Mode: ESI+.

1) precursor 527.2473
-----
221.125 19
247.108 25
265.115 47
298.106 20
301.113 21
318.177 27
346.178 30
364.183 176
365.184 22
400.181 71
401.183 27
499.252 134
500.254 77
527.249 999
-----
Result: Likely formula C25H36N4O7 ([M+Na]+, ion C25H36N4NaO7+). This ion alone may not settle the call. Confidence 0.82. Observed at 4.3 min.
Assigned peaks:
- 527.249 precursor
- 499.252 C24H36N4NaO6+ (CO lost)
- 364.183 C16H27N3NaO5+
- 318.177 C15H25N3NaO3+
- 301.113 C11H17N4O6+

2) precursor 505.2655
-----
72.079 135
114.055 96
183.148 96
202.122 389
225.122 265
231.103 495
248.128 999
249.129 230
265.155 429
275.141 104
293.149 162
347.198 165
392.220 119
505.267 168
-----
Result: Likely formula C25H36N4O7 ([M+H]+, ion C25H37N4O7+). Confidence 0.88. Observed at 4.3 min.
Assigned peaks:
- 505.267 precursor
- 347.198 C22H25N3O+•
- 293.149 C15H21N2O4+
- 275.141 C18H17N3+•
- 265.155 C14H21N2O3+
- 248.128 C14H18NO3+
- 231.103 C17H13N+•
- 225.122 C11H17N2O3+
- 202.122 C13H16NO+
- 183.148 C10H19N2O+
- 114.055 C5H8NO2+
Chance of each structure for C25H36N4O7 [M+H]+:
- CC(=O)NC(C)C(=O)NC1C(=O)NC(C(C)C)C(=O)NC(C(=O)O)Cc2ccc(cc2)OC1C(C)C (in silico): 0.11
- not listed: 0.89

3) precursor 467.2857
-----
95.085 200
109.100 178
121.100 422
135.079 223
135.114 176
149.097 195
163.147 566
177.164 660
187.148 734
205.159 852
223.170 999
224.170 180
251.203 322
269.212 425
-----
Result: Best ion formula, uncertain: C22H43O10+. Confidence 0.50. Observed at 4.5 min.
Assigned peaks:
- 269.212 C16H29O3+
- 223.170 C14H23O2+
- 187.148 C14H19+
- 177.164 C13H21+
- 121.100 C9H13+
- 95.085 C7H11+

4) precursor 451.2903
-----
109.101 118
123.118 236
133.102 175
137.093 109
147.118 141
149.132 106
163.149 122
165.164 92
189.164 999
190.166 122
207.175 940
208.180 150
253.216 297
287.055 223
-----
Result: By mass alone: 165.164 C12H21+, 149.132 C11H17+, 133.102 C10H13+, 109.101 C8H13+. No formula scored well. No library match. Observed at 5.1 min.

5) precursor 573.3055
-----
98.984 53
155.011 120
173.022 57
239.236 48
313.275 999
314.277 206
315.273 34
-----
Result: The ion is C25H50O12P+. This scan alone may not settle the call. Observed at 6.8 min.

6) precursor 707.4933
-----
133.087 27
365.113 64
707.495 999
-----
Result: The ion is C35H72NaO12+. This ion alone may not settle the call. Observed at 8.1 min.

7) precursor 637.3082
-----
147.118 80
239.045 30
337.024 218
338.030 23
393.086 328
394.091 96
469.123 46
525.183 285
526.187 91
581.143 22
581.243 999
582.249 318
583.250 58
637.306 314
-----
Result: Best ion formula, uncertain: C33H51O8P2+. Confidence 0.58. Observed at 8.8 min.
Assigned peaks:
- 637.306 precursor
- 581.243 C29H43O8P2+ (C4H8 lost)
- 393.086 C15H23O8P2+
Chance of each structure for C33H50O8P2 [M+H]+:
- CC(C)(C)c1ccc(OP2(=O)OCC3(CO2)COP(=O)(Oc2ccc(C(C)(C)C)cc2C(C)(C)C)OC3)c(C(C)(C)C)c1: 0.47
- not listed: 0.53

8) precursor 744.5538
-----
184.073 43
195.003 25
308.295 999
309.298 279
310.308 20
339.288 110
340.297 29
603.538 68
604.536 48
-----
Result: Likely formula C41H78NO8P ([M+H]+, ion C41H79NO8P+). Likely class: Glycerophospholipids. Confidence 0.95. Observed at 9.4 min.
Assigned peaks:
- 339.288 C21H39O3+
- 308.295 C20H38NO+
- 184.073 C5H15NO4P+
Chance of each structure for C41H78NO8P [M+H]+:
- LNAPE 18:1/N-18:1, CCCCCCCCC=CCCCCCCCC(=O)NCCOP(=O)(O)OCC(O)COC(=O)CCCCCCCC=CCCCCCCCC: 0.30
- not listed: 0.70

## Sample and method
Source given for the study: food metagenome
Instrument: maXis
Preparation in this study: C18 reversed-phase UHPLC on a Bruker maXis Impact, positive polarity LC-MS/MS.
Method: maXis Impact C18 RP-UHPLC positive mode
Setting: food
Material: nectarine
Project: GFOP CMI workshop test data
MassIVE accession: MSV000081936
